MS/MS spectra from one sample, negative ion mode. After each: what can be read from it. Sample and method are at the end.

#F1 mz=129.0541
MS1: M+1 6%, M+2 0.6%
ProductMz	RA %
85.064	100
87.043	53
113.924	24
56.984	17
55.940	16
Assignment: Mass differences fit C2H2O to 87.043, CO2 to 85.064. tR 1.9 min. CE 35.

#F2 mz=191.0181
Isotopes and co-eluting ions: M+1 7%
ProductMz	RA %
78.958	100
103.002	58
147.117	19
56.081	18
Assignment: Ion formula C6H7O7-; adduct and structure open. This scan alone may not settle the call. Some main peaks are unassigned, so the spectrum may be mixed. tR 7.5 min. CE 35.

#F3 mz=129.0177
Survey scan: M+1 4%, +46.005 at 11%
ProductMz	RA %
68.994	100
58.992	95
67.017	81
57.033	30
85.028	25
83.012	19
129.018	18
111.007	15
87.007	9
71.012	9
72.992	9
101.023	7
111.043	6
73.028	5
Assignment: Mass differences fit H2O to 111.007, CO2 to 85.028, CH2O2 to 83.012. tR 7.6 min. CE 35.

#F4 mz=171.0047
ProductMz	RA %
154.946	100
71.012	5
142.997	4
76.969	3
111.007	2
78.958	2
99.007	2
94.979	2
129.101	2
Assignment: Reads as inorganic or metal-containing ion. The spectrum may be mixed. tR 8.0 min. CE 35.

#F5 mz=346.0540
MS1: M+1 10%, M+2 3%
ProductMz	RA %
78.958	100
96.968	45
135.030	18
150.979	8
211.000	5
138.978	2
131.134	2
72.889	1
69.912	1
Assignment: Ion formula probably C10H13N5O7P-. This scan alone may not settle the call. Some main peaks are unassigned, so the spectrum may be mixed. tR 8.3 min. CE 35.

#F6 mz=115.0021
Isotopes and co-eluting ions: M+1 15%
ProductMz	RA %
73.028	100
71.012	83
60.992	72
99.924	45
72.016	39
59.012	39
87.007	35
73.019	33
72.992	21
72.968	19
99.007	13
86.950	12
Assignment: Mass differences fit CO to 87.007, C2H2O to 72.992, CO2 to 71.012. tR 8.8 min. CE 35.

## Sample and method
Organism: Mus musculus
Acquired on: Thermo Q Exactive Orbitrap
Run details: genotype: Akita (diabetic dam); material: placenta; method: HILIC, polarity switching, 13C-glucose tracing; chromatography: HILIC; SeQuant ZIC-HILIC (150 x 2.1mm,5um)
Study: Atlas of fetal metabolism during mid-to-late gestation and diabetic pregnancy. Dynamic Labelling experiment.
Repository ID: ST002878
